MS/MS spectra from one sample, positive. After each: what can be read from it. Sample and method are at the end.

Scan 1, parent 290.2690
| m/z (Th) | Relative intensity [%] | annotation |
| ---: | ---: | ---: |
| 107.0754 | 1 |  |
| 119.0914 | 1 |  |
| 122.0790 | 3 |  |
| 228.2325 | 1 | C14H30NO+ (loss of C2H6O2) |
| 234.9651 | 1 |  |
| 242.2482 | 24 | C15H32NO+ (loss of CH4O2) |
| 243.2502 | 3 |  |
| 257.0080 | 1 |  |
| 288.2541 | 2 |  |
| 290.2691 | 100 | precursor |
-> Tentative composition C16H36NO3+. RT = 4.7 min

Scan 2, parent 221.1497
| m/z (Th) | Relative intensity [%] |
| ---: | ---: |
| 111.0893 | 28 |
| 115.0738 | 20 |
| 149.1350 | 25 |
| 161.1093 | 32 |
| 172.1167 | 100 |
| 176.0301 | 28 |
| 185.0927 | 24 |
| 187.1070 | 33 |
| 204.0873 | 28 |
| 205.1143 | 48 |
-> Tentative composition C12H22NaO2+. Another ion of the same compound would help confirm this. Some main peaks are unassigned, so the spectrum may be mixed. RT = 4.9 min

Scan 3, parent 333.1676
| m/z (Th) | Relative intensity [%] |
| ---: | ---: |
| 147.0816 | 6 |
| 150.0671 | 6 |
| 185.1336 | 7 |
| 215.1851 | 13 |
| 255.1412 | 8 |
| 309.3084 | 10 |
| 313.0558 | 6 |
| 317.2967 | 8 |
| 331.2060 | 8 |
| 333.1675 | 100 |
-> Tentative composition C17H26NaO5+. Another ion of the same compound would help confirm this. RT = 4.9 min

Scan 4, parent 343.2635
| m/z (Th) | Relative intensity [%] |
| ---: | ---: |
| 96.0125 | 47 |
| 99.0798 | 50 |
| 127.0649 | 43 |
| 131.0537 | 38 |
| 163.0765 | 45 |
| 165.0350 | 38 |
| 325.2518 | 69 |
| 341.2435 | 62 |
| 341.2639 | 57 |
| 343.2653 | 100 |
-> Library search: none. Formula: undetermined. Neutral losses: H2O to 325.2518. RT = 4.8 min

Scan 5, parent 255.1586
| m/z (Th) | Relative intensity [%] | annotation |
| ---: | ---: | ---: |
| 151.1492 | 7 | C11H19+ (loss of C3H4O4) |
| 193.1593 | 5 | C13H21O+ (loss of CH2O3) |
| 195.1383 | 100 | C12H19O2+ (loss of C2H4O2) |
| 196.1468 | 5 |  |
| 199.0956 | 6 | C10H15O4+ (loss of C4H8) |
| 255.1587 | 41 | precursor |
-> Likely formula C14H22O4 ([M+H]+, ion C14H23O4+). This scan alone may not settle the call. RT = 4.4 min

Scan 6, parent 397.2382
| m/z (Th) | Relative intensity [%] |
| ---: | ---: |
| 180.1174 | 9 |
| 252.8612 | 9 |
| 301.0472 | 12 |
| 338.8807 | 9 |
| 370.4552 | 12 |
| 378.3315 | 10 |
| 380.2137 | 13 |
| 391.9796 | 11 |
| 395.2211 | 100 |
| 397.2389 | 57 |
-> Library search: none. Formula: undetermined. Neutral losses: NH3 to 380.2137. RT = 4.5 min

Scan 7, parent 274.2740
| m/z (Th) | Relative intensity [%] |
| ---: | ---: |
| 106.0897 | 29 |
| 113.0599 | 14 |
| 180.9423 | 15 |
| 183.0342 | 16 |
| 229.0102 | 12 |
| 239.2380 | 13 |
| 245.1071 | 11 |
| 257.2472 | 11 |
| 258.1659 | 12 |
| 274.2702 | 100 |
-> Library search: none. Formula: undetermined. Neutral losses: NH3 to 257.2472, H2O + NH3 to 239.2380. RT = 4.9 min

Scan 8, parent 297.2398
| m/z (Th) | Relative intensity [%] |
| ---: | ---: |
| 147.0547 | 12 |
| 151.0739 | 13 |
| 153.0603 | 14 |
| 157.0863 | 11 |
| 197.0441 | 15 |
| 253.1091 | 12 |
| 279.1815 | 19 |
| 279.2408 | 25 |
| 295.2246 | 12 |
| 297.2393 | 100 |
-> Tentative composition C18H33O3+. This scan alone may not settle the call. RT = 5.1 min

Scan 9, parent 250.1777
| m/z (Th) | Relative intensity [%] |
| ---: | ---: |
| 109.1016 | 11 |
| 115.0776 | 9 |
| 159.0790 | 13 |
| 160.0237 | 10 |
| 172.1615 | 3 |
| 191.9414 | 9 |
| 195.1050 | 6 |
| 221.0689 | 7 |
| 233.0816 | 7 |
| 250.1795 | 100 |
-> Tentative composition C13H25NNaO2+. Another ion of the same compound would help confirm this. RT = 4.4 min

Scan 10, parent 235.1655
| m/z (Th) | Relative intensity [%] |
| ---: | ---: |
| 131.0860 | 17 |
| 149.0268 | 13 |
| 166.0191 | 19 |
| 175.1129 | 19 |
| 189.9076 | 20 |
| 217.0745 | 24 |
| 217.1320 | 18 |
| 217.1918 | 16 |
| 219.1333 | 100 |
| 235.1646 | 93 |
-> Tentative composition C13H24NaO2+. Another ion of the same compound would help confirm this. RT = 5.1 min

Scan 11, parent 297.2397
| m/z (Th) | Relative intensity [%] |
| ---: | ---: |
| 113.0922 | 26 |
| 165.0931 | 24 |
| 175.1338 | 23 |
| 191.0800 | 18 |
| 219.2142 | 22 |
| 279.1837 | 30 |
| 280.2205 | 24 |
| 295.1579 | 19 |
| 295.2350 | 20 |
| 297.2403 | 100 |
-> Tentative composition C18H33O3+. This scan alone may not settle the call. RT = 4.4 min

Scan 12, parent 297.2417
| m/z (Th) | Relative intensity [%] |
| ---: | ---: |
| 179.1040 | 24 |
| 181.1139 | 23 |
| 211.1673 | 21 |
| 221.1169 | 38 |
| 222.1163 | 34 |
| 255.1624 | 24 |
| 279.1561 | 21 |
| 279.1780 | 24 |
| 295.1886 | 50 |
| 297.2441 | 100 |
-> Tentative composition C18H33O3+. This scan alone may not settle the call. Some main peaks are unassigned, so the spectrum may be mixed. RT = 5.1 min

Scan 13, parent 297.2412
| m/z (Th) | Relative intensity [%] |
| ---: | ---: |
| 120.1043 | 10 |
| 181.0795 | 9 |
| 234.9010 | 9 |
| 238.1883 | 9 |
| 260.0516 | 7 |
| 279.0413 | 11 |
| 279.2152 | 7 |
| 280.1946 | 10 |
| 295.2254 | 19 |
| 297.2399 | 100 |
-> Tentative composition C18H33O3+. This scan alone may not settle the call. RT = 4.4 min

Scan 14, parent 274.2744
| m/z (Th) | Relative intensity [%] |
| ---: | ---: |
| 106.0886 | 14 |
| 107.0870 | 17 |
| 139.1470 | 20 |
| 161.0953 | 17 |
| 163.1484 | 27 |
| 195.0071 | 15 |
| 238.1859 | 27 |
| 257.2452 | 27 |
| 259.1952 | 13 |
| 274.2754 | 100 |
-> Tentatively Palmitic acid, CCCCCCCCCCCCCCCC(=O)O or a related isomer (C16H32O2, [M+NH4]+). RT = 4.9 min

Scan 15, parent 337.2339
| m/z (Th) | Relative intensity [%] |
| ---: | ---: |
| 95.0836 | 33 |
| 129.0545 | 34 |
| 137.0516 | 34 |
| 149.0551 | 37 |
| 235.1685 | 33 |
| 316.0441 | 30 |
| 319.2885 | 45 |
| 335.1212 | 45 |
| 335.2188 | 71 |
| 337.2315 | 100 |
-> Tentative composition C18H34NaO4+. Another ion of the same compound would help confirm this. RT = 5.1 min

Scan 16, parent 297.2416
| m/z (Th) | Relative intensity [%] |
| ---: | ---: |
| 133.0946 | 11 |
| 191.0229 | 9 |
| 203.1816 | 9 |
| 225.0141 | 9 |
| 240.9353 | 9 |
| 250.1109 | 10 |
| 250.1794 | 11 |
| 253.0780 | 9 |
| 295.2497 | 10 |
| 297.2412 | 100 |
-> Tentative composition C18H33O3+. This scan alone may not settle the call. RT = 4.5 min

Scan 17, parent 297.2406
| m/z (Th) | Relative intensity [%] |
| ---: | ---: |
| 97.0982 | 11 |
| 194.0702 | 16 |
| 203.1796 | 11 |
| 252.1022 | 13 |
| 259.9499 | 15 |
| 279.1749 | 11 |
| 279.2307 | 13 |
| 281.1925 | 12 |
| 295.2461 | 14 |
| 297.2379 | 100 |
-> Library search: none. Formula: undetermined. Neutral losses: H2O to 279.2307. RT = 5.2 min

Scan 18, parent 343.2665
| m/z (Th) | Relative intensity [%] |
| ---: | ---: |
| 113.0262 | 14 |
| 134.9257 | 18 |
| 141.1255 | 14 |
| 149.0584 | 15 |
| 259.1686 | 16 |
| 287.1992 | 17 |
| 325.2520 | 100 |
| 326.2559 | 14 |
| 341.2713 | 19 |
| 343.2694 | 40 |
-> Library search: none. Tentative formulas, best first: C23H35O2+ 0.64. Under C23H35O2+: fragment formulas: 325.2520 C23H33O+, 287.1992 C19H27O2+, 259.1686 C17H23O2+, 149.0584 C9H9O2+. RT = 5.2 min

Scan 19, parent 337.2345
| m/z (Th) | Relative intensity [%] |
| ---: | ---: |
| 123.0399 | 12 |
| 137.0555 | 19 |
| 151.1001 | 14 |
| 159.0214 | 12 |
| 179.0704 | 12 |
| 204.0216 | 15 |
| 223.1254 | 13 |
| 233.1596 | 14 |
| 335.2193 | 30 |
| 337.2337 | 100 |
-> The ion is C18H34NaO4+. Another ion of the same compound would help confirm this. RT = 5.3 min

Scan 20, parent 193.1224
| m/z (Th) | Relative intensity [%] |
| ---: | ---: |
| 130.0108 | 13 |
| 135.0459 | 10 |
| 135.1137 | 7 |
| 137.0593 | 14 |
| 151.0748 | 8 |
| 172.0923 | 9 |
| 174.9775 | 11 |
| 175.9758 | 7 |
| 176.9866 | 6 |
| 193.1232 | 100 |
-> Tentative composition C12H17O2+. RT = 4.7 min

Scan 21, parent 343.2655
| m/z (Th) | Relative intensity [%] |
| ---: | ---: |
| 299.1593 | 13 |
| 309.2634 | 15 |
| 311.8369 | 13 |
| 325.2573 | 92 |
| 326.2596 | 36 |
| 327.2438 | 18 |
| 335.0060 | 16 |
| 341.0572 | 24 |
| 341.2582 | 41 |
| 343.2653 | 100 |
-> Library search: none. Formula: undetermined. Neutral losses: H2O to 325.2573. RT = 5.1 min

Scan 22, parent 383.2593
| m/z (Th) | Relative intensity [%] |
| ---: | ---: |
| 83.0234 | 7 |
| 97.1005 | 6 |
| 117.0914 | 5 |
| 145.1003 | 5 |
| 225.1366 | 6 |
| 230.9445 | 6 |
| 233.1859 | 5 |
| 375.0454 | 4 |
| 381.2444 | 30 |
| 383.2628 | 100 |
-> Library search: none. Formula: undetermined. Low-mass fragments fit 97.1005 C7H13+, 83.0234 C3H3N2O+. RT = 4.9 min

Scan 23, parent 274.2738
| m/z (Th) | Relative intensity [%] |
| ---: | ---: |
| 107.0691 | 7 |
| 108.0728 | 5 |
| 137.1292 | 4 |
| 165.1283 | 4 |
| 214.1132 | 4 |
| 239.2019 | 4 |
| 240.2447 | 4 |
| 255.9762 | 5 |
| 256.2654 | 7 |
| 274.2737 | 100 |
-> Tentative composition C16H36NO2+. This scan alone may not settle the call. RT = 4.8 min

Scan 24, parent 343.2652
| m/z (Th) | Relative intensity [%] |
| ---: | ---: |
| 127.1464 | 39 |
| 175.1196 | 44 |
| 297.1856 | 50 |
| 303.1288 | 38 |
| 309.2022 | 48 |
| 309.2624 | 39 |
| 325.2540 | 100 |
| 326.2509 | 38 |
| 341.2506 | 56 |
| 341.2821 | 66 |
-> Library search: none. Formula: undetermined. Neutral losses: H2O to 325.2540. Low-mass fragments fit 127.1464 C9H19+. RT = 4.8 min

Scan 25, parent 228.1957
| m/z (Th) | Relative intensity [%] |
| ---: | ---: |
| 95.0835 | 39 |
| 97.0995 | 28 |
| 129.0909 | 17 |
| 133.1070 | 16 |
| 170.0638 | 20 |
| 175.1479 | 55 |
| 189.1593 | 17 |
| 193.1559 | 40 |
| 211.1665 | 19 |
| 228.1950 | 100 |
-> The ion is C13H26NO2+. RT = 4.4 min

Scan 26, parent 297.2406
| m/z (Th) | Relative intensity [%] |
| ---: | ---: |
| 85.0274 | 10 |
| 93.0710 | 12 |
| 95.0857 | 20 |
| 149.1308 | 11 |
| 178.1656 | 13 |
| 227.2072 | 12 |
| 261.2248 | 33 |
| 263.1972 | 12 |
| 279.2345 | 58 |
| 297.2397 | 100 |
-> The ion is C18H33O3+. This scan alone may not settle the call. RT = 5.2 min

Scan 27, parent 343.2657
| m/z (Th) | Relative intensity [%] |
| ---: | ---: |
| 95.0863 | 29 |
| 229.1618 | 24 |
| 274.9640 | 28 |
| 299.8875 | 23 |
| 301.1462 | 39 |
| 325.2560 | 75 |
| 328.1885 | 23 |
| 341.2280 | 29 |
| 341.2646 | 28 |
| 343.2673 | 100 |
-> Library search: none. Formula: undetermined. Neutral losses: H2O to 325.2560. Low-mass fragments fit 95.0863 C7H11+. RT = 5.1 min

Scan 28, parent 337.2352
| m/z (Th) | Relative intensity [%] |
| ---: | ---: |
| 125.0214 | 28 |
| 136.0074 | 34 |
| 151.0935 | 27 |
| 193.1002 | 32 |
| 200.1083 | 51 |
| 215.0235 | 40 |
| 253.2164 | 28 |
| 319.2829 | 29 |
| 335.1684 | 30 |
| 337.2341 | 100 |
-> Tentative composition C18H34NaO4+. Another ion of the same compound would help confirm this. RT = 5.1 min

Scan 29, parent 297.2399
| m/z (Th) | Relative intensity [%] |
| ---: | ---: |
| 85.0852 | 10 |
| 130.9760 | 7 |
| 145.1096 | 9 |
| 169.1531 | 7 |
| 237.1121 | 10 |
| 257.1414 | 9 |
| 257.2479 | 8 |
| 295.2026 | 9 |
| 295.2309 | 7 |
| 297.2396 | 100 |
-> Tentative composition C18H33O3+. This scan alone may not settle the call. RT = 5.1 min

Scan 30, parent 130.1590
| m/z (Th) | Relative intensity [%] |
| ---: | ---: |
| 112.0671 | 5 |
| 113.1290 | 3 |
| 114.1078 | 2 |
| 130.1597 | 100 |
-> Tentative composition C8H20N+. RT = 4.6 min

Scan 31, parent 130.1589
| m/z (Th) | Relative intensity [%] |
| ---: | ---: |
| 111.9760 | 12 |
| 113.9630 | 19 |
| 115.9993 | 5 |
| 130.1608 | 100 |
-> Tentative composition C8H20N+. RT = 4.7 min

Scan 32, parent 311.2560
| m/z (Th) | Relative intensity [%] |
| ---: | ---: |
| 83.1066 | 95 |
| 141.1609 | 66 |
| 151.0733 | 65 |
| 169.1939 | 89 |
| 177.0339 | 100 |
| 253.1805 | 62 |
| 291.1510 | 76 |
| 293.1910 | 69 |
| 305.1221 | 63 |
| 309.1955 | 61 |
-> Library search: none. Formula: undetermined. Low-mass fragments fit 169.1939 C12H25+. RT = 5.2 min

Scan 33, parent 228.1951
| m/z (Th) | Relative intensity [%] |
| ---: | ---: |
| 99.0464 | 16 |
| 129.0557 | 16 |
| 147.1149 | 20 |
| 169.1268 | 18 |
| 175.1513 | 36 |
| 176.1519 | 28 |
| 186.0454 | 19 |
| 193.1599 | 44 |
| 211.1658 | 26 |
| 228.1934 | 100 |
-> Tentative composition C13H26NO2+. RT = 4.4 min

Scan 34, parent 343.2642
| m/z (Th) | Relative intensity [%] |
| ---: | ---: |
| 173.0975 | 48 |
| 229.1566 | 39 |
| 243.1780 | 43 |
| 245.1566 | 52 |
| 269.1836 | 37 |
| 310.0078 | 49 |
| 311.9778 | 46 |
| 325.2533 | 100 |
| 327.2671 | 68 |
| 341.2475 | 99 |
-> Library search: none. Tentative formulas, best first: C23H35O2+ 0.81. Under C23H35O2+: main product ions: 325.2533 C23H33O+, 245.1566 C16H21O2+, 229.1566 C16H21O+, 173.0975 C12H13O+. Neutral losses: H2O to 325.2533. RT = 5.2 min

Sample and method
Mass spectrometer: maXis
Study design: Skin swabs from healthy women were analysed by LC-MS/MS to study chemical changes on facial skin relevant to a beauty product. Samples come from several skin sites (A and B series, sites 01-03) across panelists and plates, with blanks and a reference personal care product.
Method: C18 reverse phase, ESI positive, maXis
Run type: blank
Study: Shiseido skin samples
Accession: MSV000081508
